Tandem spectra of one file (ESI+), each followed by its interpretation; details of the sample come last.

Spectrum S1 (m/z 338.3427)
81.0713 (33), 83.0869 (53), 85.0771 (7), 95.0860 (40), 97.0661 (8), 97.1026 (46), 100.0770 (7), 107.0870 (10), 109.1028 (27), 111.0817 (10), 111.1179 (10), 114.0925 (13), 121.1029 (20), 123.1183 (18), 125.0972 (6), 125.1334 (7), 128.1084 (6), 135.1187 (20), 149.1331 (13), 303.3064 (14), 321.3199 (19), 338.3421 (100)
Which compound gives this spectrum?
Ion formula C22H44NO+; adduct and structure open. A better scan would help confirm this. Retention 372 s.

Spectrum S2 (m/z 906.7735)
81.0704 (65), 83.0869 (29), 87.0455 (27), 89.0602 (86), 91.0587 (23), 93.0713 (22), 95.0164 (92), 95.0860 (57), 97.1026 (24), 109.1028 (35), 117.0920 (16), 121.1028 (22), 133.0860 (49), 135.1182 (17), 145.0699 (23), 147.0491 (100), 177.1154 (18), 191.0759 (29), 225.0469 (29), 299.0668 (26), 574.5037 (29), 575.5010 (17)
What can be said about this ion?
Tentative composition C55H104NO8+. A better scan would help confirm this. Retention 376 s.

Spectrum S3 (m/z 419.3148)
79.9528 (2), 83.0867 (2), 84.9857 (2), 85.0771 (2), 85.1017 (33, C6H13+), 85.9012 (1), 89.0607 (3), 110.0377 (2), 125.9056 (2), 149.0234 (100, C8H5O3+), 150.0287 (8), 167.0362 (8), 171.1402 (3), 174.0885 (2), 252.8198 (2), 270.0569 (2), 272.1291 (2), 337.1871 (3), 339.2017 (2), 357.2155 (17), 365.2493 (2), 375.2246 (7)
Annotation?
Tentatively Diisononyl phthalate, CC(C)CCCCCCOC(=O)c1ccccc1C(=O)OCCCCCCC(C)C or a related isomer (C26H42O4, [M+H]+). Likely class: Benzene and substituted derivatives. Retention 376 s.
Possible structures for C26H42O4 [M+H]+ (probability): Diisononyl phthalate, CC(C)CCCCCCOC(=O)c1ccccc1C(=O)OCCCCCCC(C)C (0.55); Dinonyl phthalate, CCCCCCCCCOC(=O)c1ccccc1C(=O)OCCCCCCCCC (0.04); not listed (0.41)

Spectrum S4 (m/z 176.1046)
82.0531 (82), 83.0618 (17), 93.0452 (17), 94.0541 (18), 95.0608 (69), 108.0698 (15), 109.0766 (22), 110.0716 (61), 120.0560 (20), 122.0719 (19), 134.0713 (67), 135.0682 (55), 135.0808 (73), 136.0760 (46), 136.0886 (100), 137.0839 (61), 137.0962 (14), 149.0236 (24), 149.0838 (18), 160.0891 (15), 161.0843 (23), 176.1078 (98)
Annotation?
Fragments with one fitting formula: 137.0962 C9H13O+, 134.0713 C7H8N3+, 122.0719 C6H8N3+, 120.0560 C6H6N3+, 110.0716 C5H8N3+, 109.0766 C6H9N2+. Commonly read as 110.0716 (histidine immonium), though other structures fit. Retention 377 s.

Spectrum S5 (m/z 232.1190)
83.0609 (37, C4H7N2+), 97.0773 (2), 107.0607 (12, C6H7N2+), 110.0728 (8), 112.0879 (3), 122.0725 (2), 124.0882 (8, C6H10N3+), 136.0879 (3), 148.0866 (23, C8H10N3+), 149.0828 (4, C7H9N4+), 150.0661 (100, C7H8N3O+), 150.1043 (6), 151.0713 (8), 151.1000 (6), 163.0995 (2), 167.0094 (5), 173.0839 (2), 175.0996 (3), 189.1152 (3), 190.1114 (3), 191.1309 (2), 192.1266 (2)
Identity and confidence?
Tentative composition C11H14N5O+. This spectrum alone may not be enough to confirm it. Retention 378 s.

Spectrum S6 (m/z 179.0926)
95.0608 (19, C5H7N2+), 96.0561 (4, C4H6N3+), 97.0401 (14, C4H5N2O+), 97.0766 (3), 98.0484 (3), 99.0557 (21, C4H7N2O+), 110.0715 (7, C5H8N3+), 111.9686 (3), 112.0871 (4), 116.9721 (6), 120.0559 (5, C6H6N3+), 122.0715 (3), 136.0868 (6, C7H10N3+), 137.0822 (100, C6H9N4+), 138.0676 (3), 138.0863 (6), 138.1021 (5), 139.0614 (6, C5H7N4O+), 139.0978 (4), 139.9879 (3), 161.0824 (3), 179.0927 (24, C8H11N4O+ precursor)
What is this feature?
Ion C8H11N4O+, likely [M+H]+ of C8H10N4O; structure open. Retention 380 s.

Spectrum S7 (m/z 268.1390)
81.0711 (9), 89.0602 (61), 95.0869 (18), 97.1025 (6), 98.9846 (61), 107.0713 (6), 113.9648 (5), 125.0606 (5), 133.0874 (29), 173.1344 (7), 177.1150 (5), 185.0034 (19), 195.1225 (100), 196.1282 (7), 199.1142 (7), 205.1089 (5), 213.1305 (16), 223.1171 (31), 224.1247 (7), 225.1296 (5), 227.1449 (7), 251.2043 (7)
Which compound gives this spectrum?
Tentative composition C10H22NO7+. This spectrum alone may not be enough to confirm it. Retention 381 s.

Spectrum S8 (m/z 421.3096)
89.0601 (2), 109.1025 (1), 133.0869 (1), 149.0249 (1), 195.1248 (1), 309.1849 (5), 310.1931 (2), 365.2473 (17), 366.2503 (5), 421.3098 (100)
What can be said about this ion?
Mass differences fit C4H8 to 365.2473. Fragments with one fitting formula: 133.0869 C6H13O3+, 89.0601 C4H9O2+. Retention 396 s.

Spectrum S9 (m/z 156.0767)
85.0774 (2), 86.0614 (1), 87.0558 (9, C3H7N2O+), 97.0663 (2), 97.0775 (6), 98.0479 (53), 98.0729 (2), 98.0968 (3), 99.0519 (2), 99.0568 (2), 102.0918 (5), 110.0716 (100, C5H8N3+), 111.0762 (6), 111.0932 (3), 112.0874 (3), 114.0665 (10, C4H8N3O+), 114.1029 (4), 138.0679 (1), 138.1042 (3), 139.0741 (40, C6H9N3O+•), 140.0777 (3), 140.1201 (2)
What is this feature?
Ion C6H10N3O2+, likely [M+H]+ of C6H9N3O2; structure open. Retention 401 s.

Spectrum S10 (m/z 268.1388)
81.0709 (6, C6H9+), 89.0602 (50, C4H9O2+), 93.0714 (5), 95.0871 (18), 97.1025 (5, C7H13+), 98.9847 (63), 109.1024 (6, C8H13+), 110.0721 (5), 111.0818 (5, C7H11O+), 123.1180 (6, C9H15+), 127.0767 (6, C7H11O2+), 133.0878 (38), 151.0981 (5), 177.1145 (8), 185.0037 (22), 195.1225 (100, C8H19O5+), 199.1139 (5), 213.1300 (9), 223.1182 (37, C9H19O6+), 224.1232 (6), 225.1290 (5), 229.1235 (9)
Best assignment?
Tentative composition C10H22NO7+. This spectrum alone may not be enough to confirm it. Retention 402 s.

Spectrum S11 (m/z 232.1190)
83.0609 (45, C4H7N2+), 107.0620 (10), 108.0570 (2), 109.0771 (5, C6H9N2+), 110.0728 (8), 112.0883 (7), 122.0722 (5, C6H8N3+), 124.0886 (8), 148.0889 (20), 150.0662 (100, C7H8N3O+), 150.1039 (4), 151.0715 (7), 151.1000 (7), 164.0950 (3), 167.0089 (3), 175.0996 (3), 188.0952 (5), 190.1110 (8), 191.1316 (3), 192.0895 (3), 192.1269 (2), 216.1271 (3)
Best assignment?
Tentative composition C11H14N5O+. This spectrum alone may not be enough to confirm it. Retention 405 s.

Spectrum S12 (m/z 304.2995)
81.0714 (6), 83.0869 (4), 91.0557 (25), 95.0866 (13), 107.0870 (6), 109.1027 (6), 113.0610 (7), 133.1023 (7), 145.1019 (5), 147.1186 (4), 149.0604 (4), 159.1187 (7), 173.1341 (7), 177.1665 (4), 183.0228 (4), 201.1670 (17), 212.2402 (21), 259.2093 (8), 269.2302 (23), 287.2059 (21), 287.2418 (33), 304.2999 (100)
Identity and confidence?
Tentative composition C21H38N+. Some main peaks are unassigned, so the spectrum may be mixed. Retention 407 s.

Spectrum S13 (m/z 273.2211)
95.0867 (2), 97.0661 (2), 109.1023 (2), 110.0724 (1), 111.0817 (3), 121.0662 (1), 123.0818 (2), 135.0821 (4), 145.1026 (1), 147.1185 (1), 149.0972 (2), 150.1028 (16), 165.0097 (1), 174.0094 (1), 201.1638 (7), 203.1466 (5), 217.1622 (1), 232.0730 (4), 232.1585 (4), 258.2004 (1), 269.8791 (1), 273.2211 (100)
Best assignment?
Ion C19H29O+, likely [M+H]+ of C19H28O; structure open. Retention 413 s.

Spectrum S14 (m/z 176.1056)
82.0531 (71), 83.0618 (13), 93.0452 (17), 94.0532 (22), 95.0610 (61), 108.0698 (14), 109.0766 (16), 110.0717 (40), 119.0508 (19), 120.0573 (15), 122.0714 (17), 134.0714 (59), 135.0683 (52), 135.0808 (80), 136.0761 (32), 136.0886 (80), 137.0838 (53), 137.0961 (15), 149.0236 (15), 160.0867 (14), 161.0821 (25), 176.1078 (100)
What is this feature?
Fragments with one fitting formula: 137.0961 C9H13O+, 136.0761 C8H10NO+, 135.0808 C9H11O+, 134.0714 C7H8N3+, 122.0714 C6H8N3+, 110.0717 C5H8N3+, 109.0766 C6H9N2+. Commonly read as 136.0761 (tyrosine immonium), 110.0717 (histidine immonium), though other structures fit. Retention 414 s.

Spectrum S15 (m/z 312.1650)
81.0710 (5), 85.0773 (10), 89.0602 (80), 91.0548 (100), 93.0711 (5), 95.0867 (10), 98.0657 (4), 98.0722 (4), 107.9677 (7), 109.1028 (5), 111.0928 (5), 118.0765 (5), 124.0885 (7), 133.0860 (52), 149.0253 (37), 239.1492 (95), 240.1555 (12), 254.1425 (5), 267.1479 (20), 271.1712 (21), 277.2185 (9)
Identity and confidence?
Fragments with one fitting formula: 133.0860 C6H13O3+, 91.0548 C7H7+, 89.0602 C4H9O2+. Commonly read as 133.0860 (polyethylene glycol unit), 91.0548 (benzyl or tropylium), 89.0602 (polyethylene glycol unit), though other structures fit. Tentative formulas, best first: C12H26NO8+, score 0.44. Retention 419 s.

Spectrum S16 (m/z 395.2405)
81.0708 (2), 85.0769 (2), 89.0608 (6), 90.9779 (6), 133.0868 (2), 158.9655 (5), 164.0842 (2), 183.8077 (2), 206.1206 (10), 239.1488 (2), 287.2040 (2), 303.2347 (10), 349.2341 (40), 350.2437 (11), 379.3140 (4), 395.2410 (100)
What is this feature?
Tentative composition C20H36NaO6+. Retention 421 s.

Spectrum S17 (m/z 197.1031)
85.0298 (12), 85.0774 (11), 91.0556 (16), 95.0506 (6), 95.0866 (6), 100.0771 (15, C5H10NO+), 110.0717 (61, C5H8N3+), 111.0920 (19, C6H11N2+), 112.0873 (37, C5H10N3+), 113.0824 (56, C4H9N4+), 114.0672 (10, C4H8N3O+), 124.0881 (6, C6H10N3+), 137.0821 (74, C6H9N4+), 138.0678 (12), 138.1044 (14), 151.0977 (43, C7H11N4+), 153.1149 (10, C7H13N4+), 155.0927 (71, C6H11N4O+), 158.1557 (6), 179.0926 (100, C8H11N4O+), 180.0984 (10), 197.1064 (35)
What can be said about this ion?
Ion C8H13N4O2+, likely [M+H]+ of C8H12N4O2; structure open. Retention 425 s.

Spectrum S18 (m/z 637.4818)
177.1301 (14), 191.1088 (9), 219.1043 (11), 233.1900 (59, C16H25O+), 234.1972 (13), 237.1162 (17), 273.1895 (12), 293.1585 (10), 295.1702 (26, C20H23O2+), 321.1518 (8), 339.1636 (9), 349.2226 (25), 377.2182 (10), 395.2278 (15), 405.3017 (10, C25H41O4+), 433.2824 (11), 451.2913 (10), 563.4073 (29, C35H56NaO4+), 564.4237 (13), 581.4318 (13), 619.4717 (100, C39H64NaO4+), 620.4746 (54)
What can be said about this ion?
Tentative composition C39H66NaO5+. Retention 430 s.

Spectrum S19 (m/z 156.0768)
85.0773 (2), 86.0616 (2), 87.0558 (9, C3H7N2O+), 97.0662 (2), 97.0775 (8), 98.0478 (58), 98.0980 (4), 99.0520 (2), 99.0567 (2), 102.0916 (5), 110.0715 (100, C5H8N3+), 111.0760 (7), 111.0919 (4), 112.0873 (4, C5H10N3+), 113.0724 (2), 113.1088 (3), 114.0664 (14, C4H8N3O+), 114.1028 (6), 138.1026 (4), 139.0740 (44, C6H9N3O+•), 140.0777 (3), 140.1197 (2)
Best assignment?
Ion C6H10N3O2+, likely [M+H]+ of C6H9N3O2; structure open. Retention 431 s.

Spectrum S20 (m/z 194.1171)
85.0766 (3), 89.0602 (11), 95.0618 (3), 97.0773 (2), 107.0495 (4, C7H7O+), 109.0775 (3), 110.0718 (5), 111.0919 (6), 112.0874 (5), 124.0870 (3), 133.0864 (4), 135.0440 (54, C8H7O2+), 135.0933 (3), 136.0475 (6), 136.0868 (10), 149.0819 (4), 150.1044 (3), 151.0975 (4), 152.1202 (5), 153.1132 (5), 177.1135 (6), 194.1172 (100, C11H16NO2+ precursor)
Best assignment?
Tentative composition C11H16NO2+. A better scan would help confirm this. Retention 433 s.

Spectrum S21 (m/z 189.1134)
80.0501 (17, C5H6N+), 81.0461 (3), 87.9784 (4), 104.0086 (5), 107.0607 (59, C6H7N2+), 108.0572 (12), 110.0729 (4), 121.9661 (7), 122.0714 (6, C6H8N3+), 125.9816 (4), 147.0685 (4), 148.0868 (70, C8H10N3+), 148.9959 (9), 149.0234 (6), 149.0840 (24), 150.0919 (7), 163.0975 (5, C8H11N4+), 165.0083 (7), 167.0065 (23), 172.0893 (8), 173.0847 (11), 189.1134 (100, C10H13N4+ precursor)
Which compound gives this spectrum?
Tentative composition C10H13N4+. Retention 433 s.

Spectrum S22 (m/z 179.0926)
91.0546 (3), 95.0608 (23, C5H7N2+), 96.0561 (3), 97.0401 (11, C4H5N2O+), 97.0764 (4, C5H9N2+), 98.0481 (3), 99.0557 (17, C4H7N2O+), 110.0715 (6, C5H8N3+), 116.9721 (3), 119.0493 (10), 120.0560 (5, C6H6N3+), 122.0714 (3), 136.0868 (6, C7H10N3+), 137.0821 (100, C6H9N4+), 138.0675 (3), 138.0860 (6), 138.1021 (8), 139.0613 (4), 139.0978 (4), 161.0824 (3), 162.1026 (3), 179.0927 (26, C8H11N4O+ precursor)
Best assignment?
Ion C8H11N4O+, likely [M+H]+ of C8H10N4O; structure open. Retention 434 s.

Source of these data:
Source given for the study: environmental samples
Instrument: Q-Exactive
Preparation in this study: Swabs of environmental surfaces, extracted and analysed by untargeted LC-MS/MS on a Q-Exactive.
Material: environmental swab
Setting: human habitat
Data set: MS Human Habitat Group 2
Tags: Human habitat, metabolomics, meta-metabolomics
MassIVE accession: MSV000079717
